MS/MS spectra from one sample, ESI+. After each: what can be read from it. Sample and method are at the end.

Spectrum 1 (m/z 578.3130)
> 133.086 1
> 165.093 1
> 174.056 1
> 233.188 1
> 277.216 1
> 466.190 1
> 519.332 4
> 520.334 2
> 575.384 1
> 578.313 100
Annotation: Tentative composition C29H49NNaO7S+. Another ion of the same compound would help confirm this. Confidence 0.60. tR 442 s.
Peaks:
m/z 165.093 C10H13O2+
m/z 233.188 C14H26NaO+
m/z 466.190 C21H33NNaO7S+ (C8H16 lost)
m/z 519.332 C28H48NaO7+ (CHNS lost)
m/z 578.313 C29H49NNaO7S+ precursor

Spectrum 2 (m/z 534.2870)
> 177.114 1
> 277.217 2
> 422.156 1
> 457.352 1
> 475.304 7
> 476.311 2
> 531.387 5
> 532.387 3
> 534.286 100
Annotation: Tentative composition C27H45NNaO6S+. A better scan would help confirm this. Confidence 0.75. tR 445 s.
Peaks:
m/z 475.304 C26H44NaO6+ (CHNS lost)
m/z 534.286 C27H45NNaO6S+ precursor

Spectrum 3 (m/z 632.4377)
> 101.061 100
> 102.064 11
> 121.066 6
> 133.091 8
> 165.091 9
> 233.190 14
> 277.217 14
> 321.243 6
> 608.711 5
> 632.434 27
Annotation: [M+NH4]+ of C33H58O10; a weak lead is CCCCCCCCc1ccc(OCCOCCOCCOCCOCCOCCOCCOCCC(=O)OCC)cc1 or something close to it. Confidence 0.51. tR 446 s.
Peaks:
m/z 101.061 C5H9O2+
m/z 121.066 C8H9O+
m/z 233.190 C16H25O+
m/z 277.217 C18H29O2+
m/z 321.243 C20H33O3+
Candidates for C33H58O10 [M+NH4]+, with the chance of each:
8% CCC(=O)OCCOCCOCCOCCOCCOCCOCCOCCOc1ccc(C(C)(C)CC(C)(C)C)cc1 (in silico)
3% CCCCCCCCc1ccc(OCCOCCOCCOCCOCCOCCOCCOCCC(=O)OCC)cc1
89% something else

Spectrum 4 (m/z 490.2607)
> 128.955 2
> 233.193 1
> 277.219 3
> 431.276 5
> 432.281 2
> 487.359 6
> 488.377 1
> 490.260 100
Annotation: Tentative composition C25H41NNaO5S+. Another ion of the same compound would help confirm this. tR 447 s.

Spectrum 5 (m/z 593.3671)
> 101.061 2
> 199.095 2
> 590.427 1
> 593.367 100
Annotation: Ion C31H54NaO9+, likely [M+Na]+ of C31H54O9; structure open. Another ion of the same compound would help confirm this. Confidence 0.89. tR 447 s.
Peaks:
m/z 101.061 C5H9O2+
m/z 199.095 C8H16NaO4+
m/z 593.367 C31H54NaO9+ precursor

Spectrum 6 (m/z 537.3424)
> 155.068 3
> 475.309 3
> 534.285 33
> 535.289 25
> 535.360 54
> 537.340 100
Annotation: Tentative composition C28H50NaO8+. Another ion of the same compound would help confirm this. tR 448 s.

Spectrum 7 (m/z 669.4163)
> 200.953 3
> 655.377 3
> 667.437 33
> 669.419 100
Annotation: Tentative composition C34H62NaO11+. Another ion of the same compound would help confirm this. tR 452 s.

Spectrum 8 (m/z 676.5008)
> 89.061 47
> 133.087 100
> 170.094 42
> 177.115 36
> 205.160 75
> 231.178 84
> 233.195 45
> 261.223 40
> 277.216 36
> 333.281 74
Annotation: Tentative composition C36H70NO10+. Confidence 0.60. tR 454 s.
Peaks:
m/z 205.160 C14H21O+
m/z 261.223 C18H29O+
m/z 333.281 C22H37O2+

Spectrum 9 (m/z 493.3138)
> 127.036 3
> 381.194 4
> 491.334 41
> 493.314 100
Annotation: Tentative composition C26H46NaO7+. Another ion of the same compound would help confirm this. tR 455 s.

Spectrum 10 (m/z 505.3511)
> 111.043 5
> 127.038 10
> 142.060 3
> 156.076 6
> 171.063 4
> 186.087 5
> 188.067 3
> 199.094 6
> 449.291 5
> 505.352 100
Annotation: Ion C28H50NaO6+, likely [M+Na]+ of C28H50O6; structure open. Confidence 0.71. tR 456 s.
Peaks:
m/z 111.043 C4H8NaO2+
m/z 127.038 C4H8NaO3+
m/z 199.094 C8H16NaO4+
m/z 449.291 C24H42NaO6+ (C4H8 lost)
m/z 505.352 C28H50NaO6+ precursor

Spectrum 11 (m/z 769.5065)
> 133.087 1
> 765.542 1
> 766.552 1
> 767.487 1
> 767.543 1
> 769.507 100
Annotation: Tentative composition C40H74NaO12+. Another ion of the same compound would help confirm this. tR 462 s.

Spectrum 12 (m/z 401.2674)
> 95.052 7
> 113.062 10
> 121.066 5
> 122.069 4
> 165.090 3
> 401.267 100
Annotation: Tentative composition C23H38NaO4+. Confidence 0.54. tR 465 s.
Peaks:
m/z 113.062 C6H9O2+
m/z 121.066 C8H9O+
m/z 165.090 C8H14NaO2+
m/z 401.267 C23H38NaO4+ precursor

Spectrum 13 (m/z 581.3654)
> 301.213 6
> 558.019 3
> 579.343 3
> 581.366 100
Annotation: Tentative composition C30H54NaO9+. Another ion of the same compound would help confirm this. tR 491 s.

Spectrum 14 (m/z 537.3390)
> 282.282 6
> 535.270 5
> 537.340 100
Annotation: Tentative composition C28H50NaO8+. Another ion of the same compound would help confirm this. tR 508 s.

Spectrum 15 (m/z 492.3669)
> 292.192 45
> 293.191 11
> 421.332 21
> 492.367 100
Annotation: Ion C27H51NNaO5+, likely [M+Na]+ of C27H51NO5; structure open. Class: Carboxylic acids and derivatives. Confidence 0.79. tR 511 s.
Peaks:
m/z 292.192 C15H27NNaO3+
m/z 492.367 C27H51NNaO5+ precursor

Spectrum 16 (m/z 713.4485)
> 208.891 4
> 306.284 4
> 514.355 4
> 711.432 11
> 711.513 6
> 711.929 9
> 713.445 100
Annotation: Tentative composition C36H66NaO12+. Another ion of the same compound would help confirm this. tR 513 s.

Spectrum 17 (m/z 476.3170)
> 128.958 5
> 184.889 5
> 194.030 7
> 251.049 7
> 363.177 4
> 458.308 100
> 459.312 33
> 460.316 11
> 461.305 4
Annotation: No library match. Candidate ion formulas, none certain: C24H47NO6P+ 0.34. Neutral losses: H2O to 458.308. tR 518 s.

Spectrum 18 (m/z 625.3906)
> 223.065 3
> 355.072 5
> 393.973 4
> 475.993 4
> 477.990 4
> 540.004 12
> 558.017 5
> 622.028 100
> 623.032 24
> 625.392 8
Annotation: Tentative composition C32H58NaO10+. Another ion of the same compound would help confirm this. Much of the strong signal is not assigned to this ion. tR 528 s.

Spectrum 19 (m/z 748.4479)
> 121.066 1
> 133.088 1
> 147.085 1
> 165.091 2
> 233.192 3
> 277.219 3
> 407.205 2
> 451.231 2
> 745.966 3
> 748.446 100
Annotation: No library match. No formula scored well. tR 529 s.

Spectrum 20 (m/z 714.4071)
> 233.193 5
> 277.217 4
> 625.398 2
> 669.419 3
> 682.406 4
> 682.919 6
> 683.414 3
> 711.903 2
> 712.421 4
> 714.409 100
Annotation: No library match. No formula scored well. tR 532 s.

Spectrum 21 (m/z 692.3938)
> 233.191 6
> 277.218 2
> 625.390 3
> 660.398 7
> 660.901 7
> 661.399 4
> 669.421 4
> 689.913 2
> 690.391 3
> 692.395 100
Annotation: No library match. No formula scored well. tR 534 s.

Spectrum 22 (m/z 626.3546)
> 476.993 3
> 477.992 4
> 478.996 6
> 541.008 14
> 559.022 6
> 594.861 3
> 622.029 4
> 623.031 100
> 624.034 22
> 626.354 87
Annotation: Tentative composition C32H52NO11+. A better scan would help confirm this. tR 540 s.

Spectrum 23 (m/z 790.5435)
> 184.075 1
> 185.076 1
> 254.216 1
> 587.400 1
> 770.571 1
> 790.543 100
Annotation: Tentative composition C45H77NO8P+. Confidence 0.74. tR 545 s.
Peaks:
m/z 184.075 C5H15NO4P+
m/z 790.543 C45H77NO8P+ precursor

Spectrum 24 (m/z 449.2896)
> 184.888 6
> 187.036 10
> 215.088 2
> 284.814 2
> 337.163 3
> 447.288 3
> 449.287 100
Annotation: Tentative composition C24H42NaO6+. Another ion of the same compound would help confirm this. tR 547 s.

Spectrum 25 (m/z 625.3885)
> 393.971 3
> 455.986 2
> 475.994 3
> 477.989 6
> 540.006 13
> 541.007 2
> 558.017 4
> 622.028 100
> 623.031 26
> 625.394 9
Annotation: Tentative composition C32H58NaO10+. Another ion of the same compound would help confirm this. Much of the strong signal is not assigned to this ion. tR 549 s.

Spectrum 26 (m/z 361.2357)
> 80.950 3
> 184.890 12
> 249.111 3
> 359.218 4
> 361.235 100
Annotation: Tentative composition C20H34NaO4+. A better scan would help confirm this. tR 552 s.

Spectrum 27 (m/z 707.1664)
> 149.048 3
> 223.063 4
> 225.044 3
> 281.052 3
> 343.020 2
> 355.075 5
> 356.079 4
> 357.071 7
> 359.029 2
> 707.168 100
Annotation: Likely siloxane background ion. A better scan would help confirm this. Confidence 0.93. tR 557 s.

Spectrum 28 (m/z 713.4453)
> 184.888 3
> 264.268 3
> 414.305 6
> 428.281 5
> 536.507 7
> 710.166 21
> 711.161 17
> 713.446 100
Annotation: Tentative composition C36H66NaO12+. Another ion of the same compound would help confirm this. tR 558 s.

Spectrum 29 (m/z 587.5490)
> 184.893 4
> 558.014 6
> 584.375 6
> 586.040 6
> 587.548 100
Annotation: Ion formula C36H72N2NaO2+; adduct and structure open. Another ion of the same compound would help confirm this. tR 560 s.

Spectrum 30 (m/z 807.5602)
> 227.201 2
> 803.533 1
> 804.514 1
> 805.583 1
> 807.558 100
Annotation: Ion formula C44H80NaO11+; adduct and structure open. Another ion of the same compound would help confirm this. tR 565 s.

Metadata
Source: Homo sapiens
Acquired on: maXis
Preparation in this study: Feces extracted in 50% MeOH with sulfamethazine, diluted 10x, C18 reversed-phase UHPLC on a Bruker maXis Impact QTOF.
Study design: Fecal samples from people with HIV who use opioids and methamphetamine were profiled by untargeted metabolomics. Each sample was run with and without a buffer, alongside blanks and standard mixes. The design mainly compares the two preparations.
Extract: 50% methanol
Treatment: with buffer
Clinical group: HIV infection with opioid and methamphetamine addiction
Material: feces
Method: C18 RP-UHPLC, Bruker maXis Impact
Data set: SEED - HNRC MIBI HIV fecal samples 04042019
Keywords: CMI, SEED, HIV, fecal, Human
Repository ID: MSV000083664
